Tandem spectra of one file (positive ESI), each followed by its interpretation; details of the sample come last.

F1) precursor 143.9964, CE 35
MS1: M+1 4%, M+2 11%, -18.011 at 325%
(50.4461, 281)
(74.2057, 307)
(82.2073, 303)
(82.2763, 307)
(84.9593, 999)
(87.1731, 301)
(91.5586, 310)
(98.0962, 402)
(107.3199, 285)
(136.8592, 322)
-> Reads as inorganic or metal-containing ion. A better scan would help confirm this. Confidence 0.78. RT 13.4 min.

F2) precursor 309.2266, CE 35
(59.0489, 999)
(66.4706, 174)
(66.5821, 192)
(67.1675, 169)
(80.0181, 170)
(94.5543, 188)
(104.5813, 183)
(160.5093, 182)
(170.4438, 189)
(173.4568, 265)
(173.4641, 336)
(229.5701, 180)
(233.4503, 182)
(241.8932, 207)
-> Tentatively PPG (5), CC(O)COC(C)COC(C)COC(C)COC(C)CO (C15H32O6, [M+H]+). Much of the strong signal is not assigned to this ion. RT 13.4 min.

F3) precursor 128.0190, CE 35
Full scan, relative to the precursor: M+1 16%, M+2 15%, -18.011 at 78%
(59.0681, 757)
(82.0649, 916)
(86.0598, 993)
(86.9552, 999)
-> Reads as inorganic or metal-containing ion. A better scan would help confirm this. Confidence 0.78. RT 13.4 min.

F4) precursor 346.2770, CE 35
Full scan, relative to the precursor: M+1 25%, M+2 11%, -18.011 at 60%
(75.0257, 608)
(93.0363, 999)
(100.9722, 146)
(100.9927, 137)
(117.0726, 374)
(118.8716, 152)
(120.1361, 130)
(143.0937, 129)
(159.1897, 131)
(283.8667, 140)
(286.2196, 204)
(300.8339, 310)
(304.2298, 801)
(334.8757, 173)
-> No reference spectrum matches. Formula candidates: C19H40NO2S+ 0.09. Neutral losses: C3H6 to 304.2298. RT 13.4 min.

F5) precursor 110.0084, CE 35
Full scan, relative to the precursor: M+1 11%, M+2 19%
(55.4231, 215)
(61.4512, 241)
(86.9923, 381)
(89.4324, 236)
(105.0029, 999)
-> Probably not a sample metabolite as such: magnesium adduct ion, MgC3H4NO2+. A better scan would help confirm this. Confidence 0.94. RT 13.4 min.

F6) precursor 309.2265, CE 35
(59.0489, 999) C3H7O+
(165.1539, 212)
(198.1727, 201)
(243.2985, 222)
(249.1339, 228)
-> Tentatively PPG (5), CC(O)COC(C)COC(C)COC(C)COC(C)CO (C15H32O6, [M+H]+). Confidence 0.51. RT 13.4 min.
Ranked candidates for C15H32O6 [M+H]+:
- PPG (5), CC(O)COC(C)COC(C)COC(C)COC(C)CO 51%
- none of these 49%

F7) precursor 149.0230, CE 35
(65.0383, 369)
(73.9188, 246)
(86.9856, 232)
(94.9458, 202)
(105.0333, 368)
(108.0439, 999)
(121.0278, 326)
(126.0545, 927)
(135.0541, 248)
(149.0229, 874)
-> Ion formula C8H5O3+; adduct and structure open. Much of the strong signal is not assigned to this ion. The spectrum may be mixed. RT 13.4 min.

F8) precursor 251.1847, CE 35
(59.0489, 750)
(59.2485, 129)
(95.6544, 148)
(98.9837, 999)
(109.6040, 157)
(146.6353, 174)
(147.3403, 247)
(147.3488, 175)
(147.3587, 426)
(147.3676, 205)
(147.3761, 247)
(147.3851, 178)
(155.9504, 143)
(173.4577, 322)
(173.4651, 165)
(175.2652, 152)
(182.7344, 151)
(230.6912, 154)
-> Ion formula C12H27O5+; adduct and structure open. A better scan would help confirm this. Much of the strong signal is not assigned to this ion. The spectrum may be mixed. RT 13.5 min.

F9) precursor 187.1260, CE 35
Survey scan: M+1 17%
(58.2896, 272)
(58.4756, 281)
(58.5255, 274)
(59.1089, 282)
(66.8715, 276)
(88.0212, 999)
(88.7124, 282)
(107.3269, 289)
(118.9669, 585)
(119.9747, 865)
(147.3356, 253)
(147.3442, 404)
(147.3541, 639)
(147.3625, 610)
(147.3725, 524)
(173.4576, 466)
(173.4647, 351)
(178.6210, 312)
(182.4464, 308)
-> Ion formula C9H19N2S+; adduct and structure open. A better scan would help confirm this. Much of the strong signal is not assigned to this ion. RT 13.5 min.

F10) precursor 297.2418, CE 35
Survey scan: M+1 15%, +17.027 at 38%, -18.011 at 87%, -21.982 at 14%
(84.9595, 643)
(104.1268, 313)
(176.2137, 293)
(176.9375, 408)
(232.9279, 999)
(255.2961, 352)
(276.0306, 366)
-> Best ion formula, uncertain: C18H33O3+. Much of the strong signal is not assigned to this ion. RT 13.5 min.

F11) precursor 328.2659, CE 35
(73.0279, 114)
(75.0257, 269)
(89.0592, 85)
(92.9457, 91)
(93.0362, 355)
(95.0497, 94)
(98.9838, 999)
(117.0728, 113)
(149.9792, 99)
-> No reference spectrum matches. Formula: undetermined. The spectrum may be mixed. RT 13.5 min.

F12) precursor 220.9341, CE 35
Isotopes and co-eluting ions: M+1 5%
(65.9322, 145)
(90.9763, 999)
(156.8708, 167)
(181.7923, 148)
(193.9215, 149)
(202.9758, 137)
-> Reads as inorganic or metal-containing ion. Confidence 0.65. RT 13.5 min.

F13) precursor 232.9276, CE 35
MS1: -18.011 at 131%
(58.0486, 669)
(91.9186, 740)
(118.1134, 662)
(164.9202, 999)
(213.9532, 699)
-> Reads as inorganic or metal-containing ion. Confidence 0.65. RT 13.5 min.

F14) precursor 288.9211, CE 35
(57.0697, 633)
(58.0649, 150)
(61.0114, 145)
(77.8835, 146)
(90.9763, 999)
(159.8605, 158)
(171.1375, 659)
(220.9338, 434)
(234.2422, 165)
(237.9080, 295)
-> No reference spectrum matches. Formula: undetermined. RT 13.6 min.

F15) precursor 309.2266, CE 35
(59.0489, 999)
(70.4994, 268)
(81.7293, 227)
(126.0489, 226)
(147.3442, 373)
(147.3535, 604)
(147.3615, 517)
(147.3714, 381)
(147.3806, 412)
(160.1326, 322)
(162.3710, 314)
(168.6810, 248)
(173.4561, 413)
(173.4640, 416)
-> Tentatively PPG (5), CC(O)COC(C)COC(C)COC(C)COC(C)CO (C15H32O6, [M+H]+). Much of the strong signal is not assigned to this ion. RT 13.6 min.

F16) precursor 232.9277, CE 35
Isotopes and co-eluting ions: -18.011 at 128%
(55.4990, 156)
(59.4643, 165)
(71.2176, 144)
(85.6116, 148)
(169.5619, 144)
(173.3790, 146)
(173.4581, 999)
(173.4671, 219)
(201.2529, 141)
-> Best ion formula, uncertain: C4H3NaO6PS+. A better scan would help confirm this. Much of the strong signal is not assigned to this ion. RT 13.6 min.

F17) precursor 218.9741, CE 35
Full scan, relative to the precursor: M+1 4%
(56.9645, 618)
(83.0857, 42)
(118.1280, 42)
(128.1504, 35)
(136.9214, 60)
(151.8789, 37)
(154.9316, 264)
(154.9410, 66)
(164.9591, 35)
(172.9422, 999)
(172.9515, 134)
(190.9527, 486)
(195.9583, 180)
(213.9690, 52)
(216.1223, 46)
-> Reads as inorganic or metal-containing ion. Confidence 0.80. RT 13.7 min.

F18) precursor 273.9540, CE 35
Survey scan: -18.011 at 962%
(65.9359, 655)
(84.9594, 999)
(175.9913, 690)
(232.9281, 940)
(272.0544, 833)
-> Reads as inorganic or metal-containing ion. Confidence 0.65. RT 13.7 min.

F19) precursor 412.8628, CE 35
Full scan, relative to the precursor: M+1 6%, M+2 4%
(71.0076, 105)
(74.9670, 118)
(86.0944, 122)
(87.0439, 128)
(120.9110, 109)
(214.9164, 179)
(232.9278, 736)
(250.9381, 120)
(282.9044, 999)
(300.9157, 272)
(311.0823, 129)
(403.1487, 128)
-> Reads as inorganic or metal-containing ion. Confidence 0.80. RT 13.7 min.

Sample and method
Sample origin: Homo sapiens
Acquired on: Obitrap ID-X Tribrid
Material: tibial bone
Method: HILIC, positive ESI, metabolomics
Clinical group: deceased body donor
Decomposition stage: Fresh
Time: 2-10 days (fresh, pre-placement)
Project: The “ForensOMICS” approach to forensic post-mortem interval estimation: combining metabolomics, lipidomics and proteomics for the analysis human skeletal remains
